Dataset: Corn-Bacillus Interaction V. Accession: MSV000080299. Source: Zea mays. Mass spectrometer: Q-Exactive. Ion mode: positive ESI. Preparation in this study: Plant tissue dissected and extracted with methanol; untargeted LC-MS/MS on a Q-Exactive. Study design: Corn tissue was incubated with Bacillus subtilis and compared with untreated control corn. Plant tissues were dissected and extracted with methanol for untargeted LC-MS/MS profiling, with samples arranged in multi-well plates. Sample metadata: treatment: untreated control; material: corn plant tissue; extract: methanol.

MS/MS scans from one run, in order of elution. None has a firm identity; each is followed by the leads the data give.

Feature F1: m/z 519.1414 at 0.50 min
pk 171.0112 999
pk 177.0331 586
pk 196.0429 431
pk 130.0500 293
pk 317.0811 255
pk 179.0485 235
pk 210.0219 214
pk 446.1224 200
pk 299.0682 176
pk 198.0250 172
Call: C19H27N4O11S+; most likely C19H26N4O11S as [M+H]+. No structure assigned. (p = 0.81).
Peak assignments: m/z 130.0500 C5H8NO3+ | m/z 171.0112 C7H7O3S+ | m/z 196.0429 C9H10NO2S+ | m/z 198.0250 C4H8NO8+ | m/z 210.0219 C9H8NO3S+ | m/z 299.0682 C12H15N2O5S+ | m/z 446.1224 C17H24N3O9S+ loss of C2H3NO2

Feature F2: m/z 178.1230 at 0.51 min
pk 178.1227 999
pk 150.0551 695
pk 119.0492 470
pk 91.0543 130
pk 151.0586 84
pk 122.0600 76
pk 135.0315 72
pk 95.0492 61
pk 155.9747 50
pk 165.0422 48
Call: C11H16NO+; most likely C11H15NO as [M+H]+. No structure assigned.

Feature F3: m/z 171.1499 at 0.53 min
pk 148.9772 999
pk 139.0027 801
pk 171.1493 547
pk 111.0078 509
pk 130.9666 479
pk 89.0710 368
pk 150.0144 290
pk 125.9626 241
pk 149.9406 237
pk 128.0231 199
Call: Tentative composition C9H19N2O+. The call may need more than this one scan. Much of the strong signal is not assigned to this ion.

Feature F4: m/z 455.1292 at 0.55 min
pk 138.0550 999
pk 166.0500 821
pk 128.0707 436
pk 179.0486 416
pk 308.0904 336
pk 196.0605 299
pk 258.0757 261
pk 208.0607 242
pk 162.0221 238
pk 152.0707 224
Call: Candidate ion formulas, none certain: C19H23N2O11+, score 0.38.

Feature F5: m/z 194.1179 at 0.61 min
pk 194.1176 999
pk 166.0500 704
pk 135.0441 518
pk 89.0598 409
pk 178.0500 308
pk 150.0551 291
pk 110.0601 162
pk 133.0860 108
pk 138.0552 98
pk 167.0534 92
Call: Tentative composition C11H16NO2+. (p = 0.79).
Peak assignments: m/z 110.0601 C6H8NO+ loss of C5H8O | m/z 135.0441 C8H7O2+ loss of C3H9N | m/z 138.0552 C7H8NO2+ loss of C4H8 | m/z 150.0551 C8H8NO2+ loss of C3H8 | m/z 194.1176 C11H16NO2+ (precursor)

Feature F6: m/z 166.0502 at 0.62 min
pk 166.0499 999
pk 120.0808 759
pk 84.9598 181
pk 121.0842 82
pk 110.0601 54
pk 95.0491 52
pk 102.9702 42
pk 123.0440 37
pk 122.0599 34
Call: Tentative composition C8H8NO3+. This scan alone may not settle the call.

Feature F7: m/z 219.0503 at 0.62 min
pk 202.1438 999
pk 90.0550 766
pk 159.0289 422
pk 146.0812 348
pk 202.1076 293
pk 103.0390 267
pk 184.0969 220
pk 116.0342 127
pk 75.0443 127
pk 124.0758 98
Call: Tentative composition C8H11O7+. This scan alone may not settle the call. Much of the strong signal is not assigned to this ion.

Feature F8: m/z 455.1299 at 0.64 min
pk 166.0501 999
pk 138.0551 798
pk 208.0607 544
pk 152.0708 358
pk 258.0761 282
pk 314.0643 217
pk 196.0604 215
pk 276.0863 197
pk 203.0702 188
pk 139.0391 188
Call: Tentative composition C19H23N2O11+. (p = 0.59).
Peak assignments: m/z 138.0551 C7H8NO2+ | m/z 139.0391 C7H7O3+ | m/z 152.0708 C8H10NO2+ | m/z 166.0501 C8H8NO3+ | m/z 196.0604 C9H10NO4+ | m/z 203.0702 C12H11O3+ | m/z 208.0607 C10H10NO4+ | m/z 258.0761 C14H12NO4+ | m/z 276.0863 C14H14NO5+

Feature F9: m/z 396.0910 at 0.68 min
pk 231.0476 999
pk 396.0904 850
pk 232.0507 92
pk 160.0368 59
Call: [M+Na]+ of C15H19NO10; probably DIMBOA + O-Hex, COc1ccc2c(c1)OC(OC1OC(CO)C(O)C(O)C1O)C(=O)N2O or a near isomer. This scan alone may not settle the call. (p = 0.78).
Peak assignments: m/z 160.0368 C7H7NNaO2+ | m/z 231.0476 C7H12NaO7+ | m/z 396.0904 C15H19NNaO10+ (precursor)
Possible structures for C15H19NO10 [M+Na]+ (probability): DIMBOA + O-Hex, COc1ccc2c(c1)OC(OC1OC(CO)C(O)C(O)C1O)C(=O)N2O (78%) | not listed (22%)

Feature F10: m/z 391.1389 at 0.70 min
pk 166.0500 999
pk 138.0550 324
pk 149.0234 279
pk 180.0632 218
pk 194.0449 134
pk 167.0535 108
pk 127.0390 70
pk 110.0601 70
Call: Tentative composition C20H23O8+. The call may need more than this one scan. Much of the strong signal is not assigned to this ion.

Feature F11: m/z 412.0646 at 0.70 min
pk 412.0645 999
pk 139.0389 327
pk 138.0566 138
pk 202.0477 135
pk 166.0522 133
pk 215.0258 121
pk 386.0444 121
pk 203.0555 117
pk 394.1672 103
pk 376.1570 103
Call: Tentatively DIMBOA + O-Hex, COc1ccc2c(c1)OC(OC1OC(CO)C(O)C(O)C1O)C(=O)N2O or a related isomer (C15H19NO10, [M+K]+). This ion alone may not settle the call. (p = 0.63).
Peak assignments: m/z 139.0389 C7H7O3+ | m/z 202.0477 C6H13KNO4+ | m/z 203.0555 C8H11O6+ | m/z 215.0258 C14H8K+ | m/z 412.0645 C15H19KNO10+ (precursor)

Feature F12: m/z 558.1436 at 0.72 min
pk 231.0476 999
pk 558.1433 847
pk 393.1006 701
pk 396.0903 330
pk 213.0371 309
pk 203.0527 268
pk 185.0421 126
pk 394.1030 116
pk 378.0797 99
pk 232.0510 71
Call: C21H29NNaO15+; most likely C21H29NO15 as [M+Na]+. No structure assigned. (p = 0.78).
Peak assignments: m/z 185.0421 C6H10NaO5+ | m/z 203.0527 C6H12NaO6+ | m/z 213.0371 C7H10NaO6+ | m/z 231.0476 C7H12NaO7+ | m/z 378.0797 C15H17NNaO9+ | m/z 396.0903 C15H19NNaO10+ | m/z 558.1433 C21H29NNaO15+ (precursor)

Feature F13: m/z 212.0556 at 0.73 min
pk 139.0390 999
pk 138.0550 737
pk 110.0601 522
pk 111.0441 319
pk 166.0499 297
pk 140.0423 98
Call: [M+H]+ of C9H9NO5, probably DIMBOA, COc1ccc2c(c1)OC(O)C(=O)N2O. (p = 0.74).
Peak assignments: m/z 110.0601 C6H8NO+ | m/z 111.0441 C6H7O2+ | m/z 138.0550 C7H8NO2+ loss of C2H2O3 | m/z 139.0390 C7H7O3+ loss of C2H3NO2 | m/z 166.0499 C8H8NO3+ loss of CH2O2
Possible structures for C9H9NO5 [M+H]+ (probability): DIMBOA, COc1ccc2c(c1)OC(O)C(=O)N2O (74%) | 2,5-dihydroxy-7-methoxy-4H-1,4-benzoxazin-3-one, COc1cc(O)c2c(c1)OC(O)C(=O)N2 (3%) | not listed (23%)

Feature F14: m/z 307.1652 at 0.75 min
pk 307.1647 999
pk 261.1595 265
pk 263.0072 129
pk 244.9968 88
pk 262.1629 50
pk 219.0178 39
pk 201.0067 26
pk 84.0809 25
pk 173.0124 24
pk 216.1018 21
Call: Likely calcium adduct ion: CaC10H27N4O4+. (p = 0.60)

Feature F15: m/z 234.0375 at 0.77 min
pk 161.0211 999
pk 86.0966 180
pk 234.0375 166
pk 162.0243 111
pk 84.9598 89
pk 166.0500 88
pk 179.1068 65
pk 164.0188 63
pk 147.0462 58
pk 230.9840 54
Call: [M+Na]+ of C9H9NO5; best candidate, uncertain: DIMBOA, COc1ccc2c(c1)OC(O)C(=O)N2O. This ion alone may not settle the call. (p = 0.70).
Peak assignments: m/z 161.0211 C7H6NaO3+ loss of C2H3NO2 | m/z 166.0500 C8H8NO3+ loss of CHNaO2 | m/z 234.0375 C9H9NNaO5+ (precursor)

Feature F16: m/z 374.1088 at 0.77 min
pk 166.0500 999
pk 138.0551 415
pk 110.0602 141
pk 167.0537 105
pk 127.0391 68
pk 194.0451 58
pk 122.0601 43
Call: [M+H]+ of C15H19NO10; probably DIMBOA + O-Hex, COc1ccc2c(c1)OC(OC1OC(CO)C(O)C(O)C1O)C(=O)N2O or a near isomer. (p = 0.72).
Peak assignments: m/z 110.0602 C6H8NO+ | m/z 122.0601 C7H8NO+ | m/z 127.0391 C6H7O3+ | m/z 138.0551 C7H8NO2+ | m/z 166.0500 C8H8NO3+ | m/z 194.0451 C9H8NO4+
Possible structures for C15H19NO10 [M+H]+ (probability): DIMBOA + O-Hex, COc1ccc2c(c1)OC(OC1OC(CO)C(O)C(O)C1O)C(=O)N2O (72%) | COc1ccc2c(c1)ON(O)C(=O)C2OC1OC(CO)C(O)C(O)C1O (7%) | not listed (21%)

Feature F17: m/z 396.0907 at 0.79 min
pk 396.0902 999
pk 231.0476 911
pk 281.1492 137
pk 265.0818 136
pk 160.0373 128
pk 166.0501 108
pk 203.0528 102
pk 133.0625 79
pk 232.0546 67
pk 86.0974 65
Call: Tentatively DIMBOA + O-Hex, COc1ccc2c(c1)OC(OC1OC(CO)C(O)C(O)C1O)C(=O)N2O or a related isomer (C15H19NO10, [M+Na]+). This scan alone may not settle the call. (p = 0.60).
Peak assignments: m/z 86.0974 C5H12N+ | m/z 133.0625 C7H10NaO+ | m/z 160.0373 C7H7NNaO2+ | m/z 166.0501 C8H8NO3+ | m/z 203.0528 C6H12NaO6+ | m/z 231.0476 C7H12NaO7+ | m/z 396.0902 C15H19NNaO10+ (precursor)
Possible structures for C15H19NO10 [M+Na]+ (probability): DIMBOA + O-Hex, COc1ccc2c(c1)OC(OC1OC(CO)C(O)C(O)C1O)C(=O)N2O (60%) | O=C1C(OC2OC(CO)C(O)C(O)C2O)Oc2cc(CO)ccc2N1O (4%) | COC(=O)CC(C=CC(=O)O)=C(C#N)OC1OC(CO)C(O)C(O)C1O (3%) | not listed (33%)

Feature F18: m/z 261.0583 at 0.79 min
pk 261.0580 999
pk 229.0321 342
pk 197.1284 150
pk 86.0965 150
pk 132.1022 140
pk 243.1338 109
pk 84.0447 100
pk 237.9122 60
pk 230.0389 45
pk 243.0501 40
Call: Mass differences fit CH4O to 229.0321. Small ions: 84.0447 C4H6NO+.

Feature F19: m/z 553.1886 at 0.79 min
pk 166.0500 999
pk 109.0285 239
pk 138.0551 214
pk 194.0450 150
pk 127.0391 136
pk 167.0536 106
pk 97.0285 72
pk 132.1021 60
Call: Tentative composition C21H33N2O15+. (p = 0.58).
Peak assignments: m/z 97.0285 C5H5O2+ | m/z 109.0285 C6H5O2+ | m/z 127.0391 C6H7O3+ | m/z 132.1021 C6H14NO2+ | m/z 138.0551 C7H8NO2+ | m/z 166.0500 C8H8NO3+ | m/z 194.0450 C9H8NO4+

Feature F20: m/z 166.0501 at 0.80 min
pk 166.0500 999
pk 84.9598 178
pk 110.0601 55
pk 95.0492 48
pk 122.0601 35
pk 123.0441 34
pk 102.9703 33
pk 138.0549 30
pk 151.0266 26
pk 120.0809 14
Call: Tentative composition C8H8NO3+. May be an in-source fragment. (p = 0.89).
Peak assignments: m/z 95.0492 C6H7O+ loss of C2HNO2 | m/z 110.0601 C6H8NO+ loss of C2O2 | m/z 122.0601 C7H8NO+ loss of CO2 | m/z 123.0441 C7H7O2+ loss of HNCO | m/z 138.0549 C7H8NO2+ loss of CO | m/z 151.0266 C7H5NO3+• | m/z 166.0500 C8H8NO3+ (precursor)

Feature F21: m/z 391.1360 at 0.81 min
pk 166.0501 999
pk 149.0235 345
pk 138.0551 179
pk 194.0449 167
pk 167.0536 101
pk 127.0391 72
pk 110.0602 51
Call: [M+NH4]+ of C15H19NO10; probably DIMBOA + O-Hex, COc1ccc2c(c1)OC(OC1OC(CO)C(O)C(O)C1O)C(=O)N2O or a near isomer. (p = 0.71).
Peak assignments: m/z 110.0602 C6H8NO+ | m/z 127.0391 C6H7O3+ | m/z 138.0551 C7H8NO2+ | m/z 149.0235 C8H5O3+ | m/z 166.0501 C8H8NO3+ | m/z 194.0449 C9H8NO4+
Possible structures for C15H19NO10 [M+NH4]+ (probability): DIMBOA + O-Hex, COc1ccc2c(c1)OC(OC1OC(CO)C(O)C(O)C1O)C(=O)N2O (71%) | COc1ccc2c(c1)OC(O)C(=O)N2OC1OC(CO)C(O)C(O)C1O (4%) | not listed (25%)

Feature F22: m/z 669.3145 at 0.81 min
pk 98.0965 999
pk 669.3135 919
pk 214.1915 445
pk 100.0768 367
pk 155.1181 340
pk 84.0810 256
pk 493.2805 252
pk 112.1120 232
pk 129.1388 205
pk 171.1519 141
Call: C34H45N4O10+; most likely C34H44N4O10 as [M+H]+. No structure assigned. (p = 0.75).
Peak assignments: m/z 84.0810 C5H10N+ | m/z 98.0965 C6H12N+ | m/z 112.1120 C7H14N+ | m/z 129.1388 C7H17N2+ | m/z 155.1181 C8H15N2O+ | m/z 214.1915 C11H24N3O+ | m/z 669.3135 C34H45N4O10+ (precursor)

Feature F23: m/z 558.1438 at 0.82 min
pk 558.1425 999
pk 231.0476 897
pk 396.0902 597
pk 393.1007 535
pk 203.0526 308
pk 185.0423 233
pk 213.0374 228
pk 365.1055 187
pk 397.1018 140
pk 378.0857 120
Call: C21H29NNaO15+; most likely C21H29NO15 as [M+Na]+. No structure assigned. (p = 0.78).
Peak assignments: m/z 185.0423 C6H10NaO5+ | m/z 203.0526 C6H12NaO6+ | m/z 213.0374 C7H10NaO6+ | m/z 231.0476 C7H12NaO7+ | m/z 365.1055 C12H22NaO11+ | m/z 396.0902 C15H19NNaO10+ | m/z 397.1018 C17H19NO10+• | m/z 558.1425 C21H29NNaO15+ (precursor)

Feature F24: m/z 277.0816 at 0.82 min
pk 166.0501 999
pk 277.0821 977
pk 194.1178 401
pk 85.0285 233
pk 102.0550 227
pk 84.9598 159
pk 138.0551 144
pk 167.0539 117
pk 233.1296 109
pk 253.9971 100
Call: Small ions: 102.0550 C4H8NO2+, 85.0285 C4H5O2+.

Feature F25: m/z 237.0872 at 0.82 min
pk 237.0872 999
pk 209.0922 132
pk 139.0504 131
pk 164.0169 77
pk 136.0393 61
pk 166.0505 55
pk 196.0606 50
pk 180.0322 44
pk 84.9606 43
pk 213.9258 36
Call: Tentative composition C11H13N2O4+. This scan alone may not settle the call. (p = 0.81).
Peak assignments: m/z 136.0393 C7H6NO2+ | m/z 139.0504 C6H7N2O2+ loss of C5H6O2 | m/z 166.0505 C8H8NO3+ loss of C3H5NO | m/z 196.0606 C9H10NO4+ loss of C2H3N | m/z 209.0922 C10H13N2O3+ loss of CO | m/z 237.0872 C11H13N2O4+ (precursor)

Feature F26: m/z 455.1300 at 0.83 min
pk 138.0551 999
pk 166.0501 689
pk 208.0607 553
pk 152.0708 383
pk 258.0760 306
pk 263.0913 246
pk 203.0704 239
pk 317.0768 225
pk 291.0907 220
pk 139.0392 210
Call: Candidate ion formulas, none certain: C19H23N2O11+, score 0.44.

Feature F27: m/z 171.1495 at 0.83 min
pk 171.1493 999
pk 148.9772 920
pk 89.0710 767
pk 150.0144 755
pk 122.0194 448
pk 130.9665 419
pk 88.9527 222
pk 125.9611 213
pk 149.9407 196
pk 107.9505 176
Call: Tentative composition C9H19N2O+. This scan alone may not settle the call. Much of the strong signal is not assigned to this ion.

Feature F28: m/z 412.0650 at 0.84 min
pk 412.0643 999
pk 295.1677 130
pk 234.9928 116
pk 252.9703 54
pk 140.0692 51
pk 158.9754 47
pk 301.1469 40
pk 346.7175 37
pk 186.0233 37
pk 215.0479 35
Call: Tentative composition C15H19KNO10+. This ion alone may not settle the call.

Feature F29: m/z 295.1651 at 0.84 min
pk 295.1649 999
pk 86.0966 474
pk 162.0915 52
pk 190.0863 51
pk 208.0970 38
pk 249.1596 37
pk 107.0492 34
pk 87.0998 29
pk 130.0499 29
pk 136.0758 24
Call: Tentatively Ile-Tyr, CCC(C)C(N)C(=O)NC(Cc1ccc(O)cc1)C(=O)O or a related isomer (C15H22N2O4, [M+H]+). (p = 0.53).
Peak assignments: m/z 86.0966 C5H12N+ | m/z 107.0492 C7H7O+ | m/z 130.0499 C5H8NO3+ | m/z 136.0758 C8H10NO+ | m/z 162.0915 C10H12NO+ | m/z 190.0863 C11H12NO2+ | m/z 208.0970 C11H14NO3+ loss of C4H9NO | m/z 249.1596 C14H21N2O2+ loss of CH2O2 | m/z 295.1649 C15H23N2O4+ (precursor)
Possible structures for C15H22N2O4 [M+H]+ (probability): H-Leu-Tyr-OH, CC(C)CC(N)C(=O)NC(Cc1ccc(O)cc1)C(=O)O (15%) | Ile-Tyr, CCC(C)C(N)C(=O)NC(Cc1ccc(O)cc1)C(=O)O (5%) | not listed (80%)

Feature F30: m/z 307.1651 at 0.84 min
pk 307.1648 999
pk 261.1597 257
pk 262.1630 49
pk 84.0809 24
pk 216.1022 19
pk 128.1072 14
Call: Tentative composition C16H23N2O4+. This scan alone may not settle the call. (p = 0.80).
Peak assignments: m/z 84.0809 C5H10N+ | m/z 128.1072 C7H14NO+ | m/z 216.1022 C13H14NO2+ loss of C3H9NO2 | m/z 261.1597 C15H21N2O2+ loss of CH2O2 | m/z 307.1648 C16H23N2O4+ (precursor)
